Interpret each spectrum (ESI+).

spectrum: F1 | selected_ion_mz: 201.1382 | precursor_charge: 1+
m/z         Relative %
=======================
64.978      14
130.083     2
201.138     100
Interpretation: Tentative composition C13H17N2+. A better scan would help confirm this. Eluted at 11.8 min.

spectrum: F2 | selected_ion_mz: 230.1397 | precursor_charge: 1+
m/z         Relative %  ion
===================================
71.055      3
107.061     4           C6H7N2+
148.087     17          C8H10N3+ loss of C4H6N2
189.114     9           C10H13N4+ loss of C2H3N
202.186     4
230.141     100         precursor
Interpretation: Tentative composition C12H16N5+. Eluted at 11.8 min.

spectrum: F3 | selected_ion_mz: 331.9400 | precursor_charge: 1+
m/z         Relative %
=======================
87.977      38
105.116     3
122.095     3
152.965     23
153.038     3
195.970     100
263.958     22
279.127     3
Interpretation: Reads as inorganic or metal-containing ion. Eluted at 11.8 min.

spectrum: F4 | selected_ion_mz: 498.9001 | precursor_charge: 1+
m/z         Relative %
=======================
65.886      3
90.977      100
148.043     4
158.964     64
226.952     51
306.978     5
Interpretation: Probably not a sample metabolite as such: salt cluster ion, C7H3O10F6Na6+. Eluted at 11.8 min.

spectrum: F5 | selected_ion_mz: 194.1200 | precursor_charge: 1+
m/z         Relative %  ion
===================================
58.066      23          C3H8N+
68.943      3
93.070      6           C7H9+
95.059      2
107.049     2
107.085     3           C8H11+ loss of C3H5NO2
126.951     2
130.966     3
135.044     76          C8H7O2+ loss of C3H9N
135.091     14
135.116     7           C10H15+ loss of CHNO2
136.047     2
136.086     3
148.977     3
152.117     8
152.144     5
176.081     4
194.117     100         precursor
Interpretation: Ion C11H16NO2+, likely [M+H]+ of C11H15NO2; structure open. Eluted at 11.8 min.

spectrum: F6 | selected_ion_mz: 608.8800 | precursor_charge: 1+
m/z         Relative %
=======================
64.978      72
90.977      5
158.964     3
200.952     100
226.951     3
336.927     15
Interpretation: Reads as inorganic or metal-containing ion. Eluted at 11.8 min.

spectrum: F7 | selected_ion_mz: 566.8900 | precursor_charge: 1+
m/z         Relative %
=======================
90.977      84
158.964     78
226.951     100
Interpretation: Reads as inorganic or metal-containing ion. Eluted at 11.8 min.

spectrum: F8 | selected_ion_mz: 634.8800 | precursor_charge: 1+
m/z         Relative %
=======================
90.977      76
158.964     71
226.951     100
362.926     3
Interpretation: Reads as inorganic or metal-containing ion. Eluted at 11.8 min.

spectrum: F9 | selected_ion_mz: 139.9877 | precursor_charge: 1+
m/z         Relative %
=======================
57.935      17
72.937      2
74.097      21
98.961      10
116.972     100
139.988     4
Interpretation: Probably not a sample metabolite as such: nickel adduct ion, NiC4H6N2+. Eluted at 11.8 min.

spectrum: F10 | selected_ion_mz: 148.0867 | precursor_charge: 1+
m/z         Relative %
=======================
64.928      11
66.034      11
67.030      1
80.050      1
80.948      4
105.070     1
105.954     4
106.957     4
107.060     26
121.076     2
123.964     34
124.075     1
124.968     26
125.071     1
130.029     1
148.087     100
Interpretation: Tentative composition C8H10N3+. Eluted at 11.8 min.

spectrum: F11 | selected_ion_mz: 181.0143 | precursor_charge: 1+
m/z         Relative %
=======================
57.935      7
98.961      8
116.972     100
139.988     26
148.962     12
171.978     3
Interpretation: Reads as inorganic or metal-containing ion. Eluted at 11.8 min.

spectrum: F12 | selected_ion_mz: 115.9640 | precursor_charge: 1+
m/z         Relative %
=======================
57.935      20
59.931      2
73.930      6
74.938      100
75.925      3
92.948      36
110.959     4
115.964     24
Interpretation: Reads as inorganic or metal-containing ion. Eluted at 11.8 min.

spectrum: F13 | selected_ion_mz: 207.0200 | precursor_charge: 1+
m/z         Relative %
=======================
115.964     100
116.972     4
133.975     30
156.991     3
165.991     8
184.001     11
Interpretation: Reads as inorganic or metal-containing ion. A better scan would help confirm this. Eluted at 11.9 min.

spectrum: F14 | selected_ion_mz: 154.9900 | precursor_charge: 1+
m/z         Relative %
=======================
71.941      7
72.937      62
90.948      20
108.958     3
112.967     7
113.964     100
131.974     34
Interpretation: Reads as inorganic or metal-containing ion. Eluted at 11.9 min.

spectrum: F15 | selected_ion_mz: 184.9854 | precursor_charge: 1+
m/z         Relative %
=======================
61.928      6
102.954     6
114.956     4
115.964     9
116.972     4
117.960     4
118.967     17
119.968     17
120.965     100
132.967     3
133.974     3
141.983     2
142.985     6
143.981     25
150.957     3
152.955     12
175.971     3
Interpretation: Reads as inorganic or metal-containing ion. Eluted at 11.9 min.

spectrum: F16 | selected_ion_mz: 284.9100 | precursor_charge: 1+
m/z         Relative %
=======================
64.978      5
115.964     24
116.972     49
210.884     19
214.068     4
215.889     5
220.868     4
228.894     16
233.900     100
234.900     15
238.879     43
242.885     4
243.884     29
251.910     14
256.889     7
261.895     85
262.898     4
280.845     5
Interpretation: Reads as inorganic or metal-containing ion. Eluted at 11.9 min.

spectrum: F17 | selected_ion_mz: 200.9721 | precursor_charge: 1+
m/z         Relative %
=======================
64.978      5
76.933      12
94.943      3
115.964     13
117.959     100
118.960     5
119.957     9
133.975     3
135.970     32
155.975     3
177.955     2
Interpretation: Reads as inorganic or metal-containing ion. Eluted at 11.9 min.

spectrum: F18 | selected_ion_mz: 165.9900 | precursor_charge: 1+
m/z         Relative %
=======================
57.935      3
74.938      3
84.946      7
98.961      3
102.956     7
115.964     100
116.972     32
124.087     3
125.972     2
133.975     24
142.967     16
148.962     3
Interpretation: Reads as inorganic or metal-containing ion. Eluted at 11.9 min.

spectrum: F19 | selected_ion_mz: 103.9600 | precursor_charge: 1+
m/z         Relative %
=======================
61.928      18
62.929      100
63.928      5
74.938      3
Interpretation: Reads as inorganic or metal-containing ion. Eluted at 11.9 min.

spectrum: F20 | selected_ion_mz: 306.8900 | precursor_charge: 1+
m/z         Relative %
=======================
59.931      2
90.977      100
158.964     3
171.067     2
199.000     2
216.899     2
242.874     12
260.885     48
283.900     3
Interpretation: Reads as inorganic or metal-containing ion. Eluted at 11.9 min.

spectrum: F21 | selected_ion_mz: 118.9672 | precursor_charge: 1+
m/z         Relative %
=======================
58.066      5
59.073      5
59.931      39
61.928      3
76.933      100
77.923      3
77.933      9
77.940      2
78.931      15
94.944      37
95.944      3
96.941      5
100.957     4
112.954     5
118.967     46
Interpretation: Reads as inorganic or metal-containing ion. Eluted at 11.9 min.

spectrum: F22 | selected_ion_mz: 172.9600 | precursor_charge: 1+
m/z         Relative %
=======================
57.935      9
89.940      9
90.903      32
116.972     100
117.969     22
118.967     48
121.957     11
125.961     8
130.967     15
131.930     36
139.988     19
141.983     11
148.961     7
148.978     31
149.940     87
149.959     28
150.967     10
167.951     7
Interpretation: Reads as inorganic or metal-containing ion. Eluted at 11.9 min.

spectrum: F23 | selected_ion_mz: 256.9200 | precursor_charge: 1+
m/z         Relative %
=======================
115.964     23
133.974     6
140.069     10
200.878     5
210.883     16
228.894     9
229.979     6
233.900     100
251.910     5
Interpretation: Reads as inorganic or metal-containing ion. Eluted at 11.9 min.

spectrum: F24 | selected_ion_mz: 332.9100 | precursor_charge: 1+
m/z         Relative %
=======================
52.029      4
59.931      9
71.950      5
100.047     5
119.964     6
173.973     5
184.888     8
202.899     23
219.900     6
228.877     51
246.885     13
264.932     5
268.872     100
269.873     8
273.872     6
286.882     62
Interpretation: Reads as inorganic or metal-containing ion. Eluted at 11.9 min.

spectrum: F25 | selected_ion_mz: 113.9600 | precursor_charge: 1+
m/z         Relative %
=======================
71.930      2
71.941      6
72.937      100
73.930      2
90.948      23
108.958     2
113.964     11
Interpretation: Reads as inorganic or metal-containing ion. Eluted at 11.9 min.

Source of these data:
Organism or sample type: Rattus
Instrument: Q Exactive
Preparation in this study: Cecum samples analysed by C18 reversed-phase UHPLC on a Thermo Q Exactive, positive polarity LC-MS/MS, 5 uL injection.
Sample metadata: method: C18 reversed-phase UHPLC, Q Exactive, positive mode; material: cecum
Data set: SEED - Rat Cecum
Repository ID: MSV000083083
